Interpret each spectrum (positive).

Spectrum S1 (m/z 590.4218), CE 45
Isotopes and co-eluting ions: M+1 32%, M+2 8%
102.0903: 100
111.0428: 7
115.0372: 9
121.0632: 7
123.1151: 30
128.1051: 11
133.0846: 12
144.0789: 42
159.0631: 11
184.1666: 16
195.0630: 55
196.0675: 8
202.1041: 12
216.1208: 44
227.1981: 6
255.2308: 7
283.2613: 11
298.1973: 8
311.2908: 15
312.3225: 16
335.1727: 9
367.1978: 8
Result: Small ions: 144.0789 C10H10N+, 123.1151 C9H15+, 115.0372 C5H7O3+. RT = 1.1 min

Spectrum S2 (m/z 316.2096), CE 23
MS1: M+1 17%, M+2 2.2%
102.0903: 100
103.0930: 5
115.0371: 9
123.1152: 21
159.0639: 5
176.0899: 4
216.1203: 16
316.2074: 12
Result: Ion C16H30NO5+, likely [M+H]+ of C16H29NO5; structure open. Estimated probability 0.88. RT = 1.1 min.
Candidates for C16H29NO5 [M+H]+, with the chance of each: COC(=O)CCC(=O)OCCN1C(C)(C)CC(O)CC1(C)C 6%; CC1(C)CC(OC(=O)CCCC(=O)O)CC(C)(C)N1CCO (in silico) 3%; COC(=O)CCC(=O)OC1CC(C)(C)N(CCO)C(C)(C)C1 (in silico) 3%; something else 88%

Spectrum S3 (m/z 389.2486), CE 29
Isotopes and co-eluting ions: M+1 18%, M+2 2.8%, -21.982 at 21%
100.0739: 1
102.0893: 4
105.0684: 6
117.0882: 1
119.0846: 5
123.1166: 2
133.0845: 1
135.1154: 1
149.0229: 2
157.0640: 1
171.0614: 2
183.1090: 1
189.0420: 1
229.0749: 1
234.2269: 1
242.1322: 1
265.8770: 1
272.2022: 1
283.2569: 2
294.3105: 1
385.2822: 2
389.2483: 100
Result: Small ions: 135.1154 C10H15+, 123.1166 C9H15+, 119.0846 C9H11+, 105.0684 C8H9+. RT = 1.1 min

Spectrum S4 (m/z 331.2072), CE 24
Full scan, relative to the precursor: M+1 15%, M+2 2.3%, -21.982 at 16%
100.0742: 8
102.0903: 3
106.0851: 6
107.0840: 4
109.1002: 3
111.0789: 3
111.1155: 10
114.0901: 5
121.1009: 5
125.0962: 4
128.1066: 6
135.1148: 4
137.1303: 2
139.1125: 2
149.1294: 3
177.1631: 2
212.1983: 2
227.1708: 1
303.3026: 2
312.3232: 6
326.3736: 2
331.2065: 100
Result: Small ions: 135.1148 C10H15+, 128.1066 C7H14NO+, 121.1009 C9H13+, 111.1155 C8H15+, 106.0851 C4H12NO2+. RT = 1.1 min

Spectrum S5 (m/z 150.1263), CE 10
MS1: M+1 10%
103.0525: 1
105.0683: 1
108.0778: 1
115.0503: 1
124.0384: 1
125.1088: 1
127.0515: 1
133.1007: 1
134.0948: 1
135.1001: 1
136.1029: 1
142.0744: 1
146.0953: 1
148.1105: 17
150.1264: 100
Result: Composition C10H16N+; not identified further. This scan alone may not settle the call. RT = 1.1 min

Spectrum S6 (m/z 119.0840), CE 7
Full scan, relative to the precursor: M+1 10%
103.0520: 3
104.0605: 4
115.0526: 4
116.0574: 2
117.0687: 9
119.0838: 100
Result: Composition C9H11+; not identified further. This scan alone may not settle the call. RT = 1.1 min

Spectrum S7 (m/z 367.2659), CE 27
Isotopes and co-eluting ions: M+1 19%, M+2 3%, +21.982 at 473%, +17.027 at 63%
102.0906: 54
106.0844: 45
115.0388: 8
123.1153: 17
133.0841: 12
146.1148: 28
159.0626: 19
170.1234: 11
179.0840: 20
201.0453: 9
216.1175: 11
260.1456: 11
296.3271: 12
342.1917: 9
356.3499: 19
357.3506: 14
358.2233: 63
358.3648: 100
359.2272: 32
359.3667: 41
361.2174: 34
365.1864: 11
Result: Small ions: 123.1153 C9H15+, 115.0388 C5H7O3+. RT = 1.1 min

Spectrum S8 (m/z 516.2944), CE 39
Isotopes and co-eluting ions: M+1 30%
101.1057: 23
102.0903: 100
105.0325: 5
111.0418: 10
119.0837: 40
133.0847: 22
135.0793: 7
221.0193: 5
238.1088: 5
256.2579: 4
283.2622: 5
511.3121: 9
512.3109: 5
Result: Small ions: 119.0837 C9H11+, 101.1057 C5H13N2+. RT = 1.2 min

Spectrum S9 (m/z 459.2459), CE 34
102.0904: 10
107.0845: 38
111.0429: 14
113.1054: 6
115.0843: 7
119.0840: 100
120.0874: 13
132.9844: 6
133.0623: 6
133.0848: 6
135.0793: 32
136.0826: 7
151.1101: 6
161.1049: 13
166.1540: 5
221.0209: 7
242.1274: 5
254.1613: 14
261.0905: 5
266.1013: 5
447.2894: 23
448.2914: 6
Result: Small ions: 119.0840 C9H11+, 107.0845 C8H11+. RT = 1.2 min

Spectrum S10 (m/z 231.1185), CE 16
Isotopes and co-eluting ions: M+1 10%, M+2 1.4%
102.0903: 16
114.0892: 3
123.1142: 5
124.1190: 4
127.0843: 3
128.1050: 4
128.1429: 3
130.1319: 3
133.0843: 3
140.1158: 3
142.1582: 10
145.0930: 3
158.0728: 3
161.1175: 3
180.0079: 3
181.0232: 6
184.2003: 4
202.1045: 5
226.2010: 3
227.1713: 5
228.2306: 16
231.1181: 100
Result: No confident match or formula. RT = 1.2 min

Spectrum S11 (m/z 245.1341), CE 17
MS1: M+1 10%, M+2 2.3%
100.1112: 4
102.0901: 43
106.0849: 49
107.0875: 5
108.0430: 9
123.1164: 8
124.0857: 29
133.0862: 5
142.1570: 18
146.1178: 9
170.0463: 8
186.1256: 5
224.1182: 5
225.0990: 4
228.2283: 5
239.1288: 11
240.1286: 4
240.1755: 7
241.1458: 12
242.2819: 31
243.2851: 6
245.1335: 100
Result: Tentative composition C8H17N6O3+. Another ion of the same compound would help confirm this. RT = 1.2 min

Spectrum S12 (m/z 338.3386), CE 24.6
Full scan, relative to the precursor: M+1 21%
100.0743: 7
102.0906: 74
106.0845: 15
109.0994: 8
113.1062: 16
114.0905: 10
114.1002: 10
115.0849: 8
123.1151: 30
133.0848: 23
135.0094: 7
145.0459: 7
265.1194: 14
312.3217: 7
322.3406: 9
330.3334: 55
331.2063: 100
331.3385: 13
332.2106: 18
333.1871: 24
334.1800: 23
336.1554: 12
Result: Composition C22H44NO+; not identified further. This scan alone may not settle the call. Some main peaks are unassigned, so the spectrum may be mixed. RT = 1.2 min

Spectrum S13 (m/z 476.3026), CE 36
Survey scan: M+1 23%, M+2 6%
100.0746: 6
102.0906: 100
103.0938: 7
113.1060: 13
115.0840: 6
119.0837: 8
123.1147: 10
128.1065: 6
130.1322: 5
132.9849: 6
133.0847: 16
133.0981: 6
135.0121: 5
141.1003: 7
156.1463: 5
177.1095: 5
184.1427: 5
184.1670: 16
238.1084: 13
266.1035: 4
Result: Small ions: 130.1322 C6H16N3+, 128.1065 C7H14NO+, 119.0837 C9H11+, 113.1060 C6H13N2+. RT = 1.2 min

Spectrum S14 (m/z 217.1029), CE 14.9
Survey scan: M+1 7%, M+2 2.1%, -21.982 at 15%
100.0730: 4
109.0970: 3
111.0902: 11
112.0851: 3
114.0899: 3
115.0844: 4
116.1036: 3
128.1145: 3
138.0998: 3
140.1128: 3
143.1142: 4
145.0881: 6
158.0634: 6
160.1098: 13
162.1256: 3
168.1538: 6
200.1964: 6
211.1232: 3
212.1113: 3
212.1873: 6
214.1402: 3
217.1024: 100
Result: Small ions: 112.0851 C5H10N3+, 111.0902 C6H11N2+. RT = 1.2 min

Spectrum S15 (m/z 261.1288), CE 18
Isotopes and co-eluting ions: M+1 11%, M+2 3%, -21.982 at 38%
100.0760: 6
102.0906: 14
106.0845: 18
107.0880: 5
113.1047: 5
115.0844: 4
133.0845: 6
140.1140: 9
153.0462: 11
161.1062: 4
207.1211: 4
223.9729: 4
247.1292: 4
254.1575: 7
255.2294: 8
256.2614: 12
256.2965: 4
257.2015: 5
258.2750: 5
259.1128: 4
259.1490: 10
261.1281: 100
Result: Small ions: 106.0845 C4H12NO2+. RT = 1.2 min

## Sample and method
Species: Homo sapiens
MS platform: Agilent 6550 QTOF
This injection: clinical group: unexplained infertility; method: HILIC positive mode; material: follicular fluid; fertility status: UI; sample source: Follicular fluid
Study: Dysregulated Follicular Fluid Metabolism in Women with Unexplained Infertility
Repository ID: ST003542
